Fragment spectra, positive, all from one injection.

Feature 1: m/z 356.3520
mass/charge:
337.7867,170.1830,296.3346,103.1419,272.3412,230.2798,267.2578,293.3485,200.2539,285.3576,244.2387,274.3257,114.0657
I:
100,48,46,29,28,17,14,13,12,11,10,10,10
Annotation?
Tentative composition C22H46NO2+. Much of the strong signal is not assigned to this ion. tR 2029 s.

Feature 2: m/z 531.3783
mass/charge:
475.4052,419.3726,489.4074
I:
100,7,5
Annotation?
Tentative composition C31H51N2O5+. This ion alone may not settle the call. Much of the strong signal is not assigned to this ion. tR 2120 s.

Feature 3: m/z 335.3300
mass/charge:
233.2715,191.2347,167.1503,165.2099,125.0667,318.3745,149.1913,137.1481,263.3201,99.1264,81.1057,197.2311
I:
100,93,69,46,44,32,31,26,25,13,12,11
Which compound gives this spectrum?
The ion is C23H43O+. A better scan would help confirm this. Much of the strong signal is not assigned to this ion. tR 2135 s.

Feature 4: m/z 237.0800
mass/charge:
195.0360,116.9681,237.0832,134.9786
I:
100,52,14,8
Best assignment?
Likely calcium adduct ion: CaC8H21O3S+. tR 2065 s.

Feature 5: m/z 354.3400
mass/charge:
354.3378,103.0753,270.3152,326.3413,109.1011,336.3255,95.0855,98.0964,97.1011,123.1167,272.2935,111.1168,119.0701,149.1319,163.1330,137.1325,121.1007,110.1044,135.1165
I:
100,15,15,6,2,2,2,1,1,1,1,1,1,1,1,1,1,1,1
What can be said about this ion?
Low-mass fragments fit 149.1319 C11H17+, 123.1167 C9H15+, 119.0701 C5H11O3+, 111.1168 C8H15+, 109.1011 C8H13+, 98.0964 C6H12N+, 97.1011 C7H13+, 95.0855 C7H11+. tR 2059 s.

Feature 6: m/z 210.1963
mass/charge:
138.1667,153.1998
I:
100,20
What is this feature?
The ion is C12H24N3+. A better scan would help confirm this. Much of the strong signal is not assigned to this ion. tR 2004 s.

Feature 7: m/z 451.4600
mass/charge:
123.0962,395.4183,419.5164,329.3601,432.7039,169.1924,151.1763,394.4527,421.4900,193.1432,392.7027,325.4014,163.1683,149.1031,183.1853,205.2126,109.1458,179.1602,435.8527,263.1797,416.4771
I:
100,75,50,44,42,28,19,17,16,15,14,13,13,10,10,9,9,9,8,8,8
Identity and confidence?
The ion is C29H59N2O+. A better scan would help confirm this. Much of the strong signal is not assigned to this ion. tR 2070 s.

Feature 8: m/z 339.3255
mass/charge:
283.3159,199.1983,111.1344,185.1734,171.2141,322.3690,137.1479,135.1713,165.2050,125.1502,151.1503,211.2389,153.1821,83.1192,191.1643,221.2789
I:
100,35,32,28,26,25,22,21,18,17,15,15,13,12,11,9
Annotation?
The ion is C22H43O2+. A better scan would help confirm this. Much of the strong signal is not assigned to this ion. tR 2076 s.

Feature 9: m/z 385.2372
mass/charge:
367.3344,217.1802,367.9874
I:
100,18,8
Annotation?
The ion is C24H33O4+. A better scan would help confirm this. Much of the strong signal is not assigned to this ion. tR 2060 s.

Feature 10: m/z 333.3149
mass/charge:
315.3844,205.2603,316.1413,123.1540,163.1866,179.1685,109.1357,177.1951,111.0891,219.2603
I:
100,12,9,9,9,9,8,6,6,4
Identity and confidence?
The ion is C23H41O+. A better scan would help confirm this. Much of the strong signal is not assigned to this ion. tR 2125 s.

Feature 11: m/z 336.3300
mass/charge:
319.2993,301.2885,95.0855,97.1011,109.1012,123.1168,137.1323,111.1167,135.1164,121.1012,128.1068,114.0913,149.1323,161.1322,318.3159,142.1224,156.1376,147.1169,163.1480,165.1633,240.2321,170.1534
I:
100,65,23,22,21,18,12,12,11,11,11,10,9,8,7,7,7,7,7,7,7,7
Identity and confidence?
Low-mass fragments fit 135.1164 C10H15+, 123.1168 C9H15+, 121.1012 C9H13+, 111.1167 C8H15+, 109.1012 C8H13+, 97.1011 C7H13+, 95.0855 C7H11+. tR 2095 s.

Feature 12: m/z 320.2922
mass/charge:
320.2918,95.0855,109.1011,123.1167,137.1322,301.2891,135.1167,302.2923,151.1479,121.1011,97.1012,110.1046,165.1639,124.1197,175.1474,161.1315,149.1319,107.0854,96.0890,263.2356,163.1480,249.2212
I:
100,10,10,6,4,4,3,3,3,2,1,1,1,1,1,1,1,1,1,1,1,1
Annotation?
Low-mass fragments fit 149.1319 C11H17+, 109.1011 C8H13+, 107.0854 C8H11+, 97.1012 C7H13+, 95.0855 C7H11+. Ranked ion formulas (unconfirmed): C21H38NO+, score 0.31. tR 1999 s.

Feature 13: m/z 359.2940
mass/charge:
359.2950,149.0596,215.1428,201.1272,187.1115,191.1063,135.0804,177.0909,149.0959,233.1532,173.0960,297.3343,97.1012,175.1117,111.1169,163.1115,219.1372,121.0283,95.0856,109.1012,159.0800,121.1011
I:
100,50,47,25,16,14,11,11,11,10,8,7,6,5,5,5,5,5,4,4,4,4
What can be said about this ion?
Tentative composition C24H39O2+. This spectrum alone may not be enough to confirm it. tR 2120 s.
Annotated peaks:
- m/z 359.2950 precursor
- m/z 233.1532 C15H21O2+
- m/z 219.1372 C14H19O2+
- m/z 215.1428 C15H19O+
- m/z 201.1272 C14H17O+
- m/z 191.1063 C12H15O2+
- m/z 187.1115 C13H15O+
- m/z 177.0909 C11H13O2+
- m/z 175.1117 C12H15O+
- m/z 173.0960 C12H13O+
- m/z 163.1115 C11H15O+
- m/z 159.0800 C11H11O+
- m/z 149.0959 C10H13O+
- m/z 149.0596 C9H9O2+
- m/z 135.0804 C9H11O+
- m/z 121.1011 C9H13+
- m/z 121.0283 C7H5O2+
- m/z 111.1169 C8H15+
- m/z 109.1012 C8H13+
- m/z 97.1012 C7H13+
- m/z 95.0856 C7H11+

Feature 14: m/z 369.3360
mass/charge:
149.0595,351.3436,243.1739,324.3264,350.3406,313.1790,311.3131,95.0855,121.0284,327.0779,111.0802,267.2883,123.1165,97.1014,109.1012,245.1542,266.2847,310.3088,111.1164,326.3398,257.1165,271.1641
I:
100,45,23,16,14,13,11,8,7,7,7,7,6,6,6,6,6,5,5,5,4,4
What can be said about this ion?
Low-mass fragments fit 123.1165 C9H15+, 111.1164 C8H15+, 109.1012 C8H13+, 97.1014 C7H13+, 95.0855 C7H11+. tR 2074 s.

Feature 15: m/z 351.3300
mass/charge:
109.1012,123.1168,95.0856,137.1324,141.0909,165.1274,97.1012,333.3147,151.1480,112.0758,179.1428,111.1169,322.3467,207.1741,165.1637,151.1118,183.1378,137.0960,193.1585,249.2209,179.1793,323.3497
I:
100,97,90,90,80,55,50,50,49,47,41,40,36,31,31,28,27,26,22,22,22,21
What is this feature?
Low-mass fragments fit 151.1480 C11H19+, 137.1324 C10H17+, 123.1168 C9H15+, 111.1169 C8H15+, 109.1012 C8H13+, 97.1012 C7H13+, 95.0856 C7H11+. tR 2081 s.

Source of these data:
Organism: Homo sapiens
MS platform: LTQ Orbitrap Velos
Time: 12 h
Method: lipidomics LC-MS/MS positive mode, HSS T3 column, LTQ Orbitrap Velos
Treatment: mock infection
Material: primary human airway epithelial cells
Project: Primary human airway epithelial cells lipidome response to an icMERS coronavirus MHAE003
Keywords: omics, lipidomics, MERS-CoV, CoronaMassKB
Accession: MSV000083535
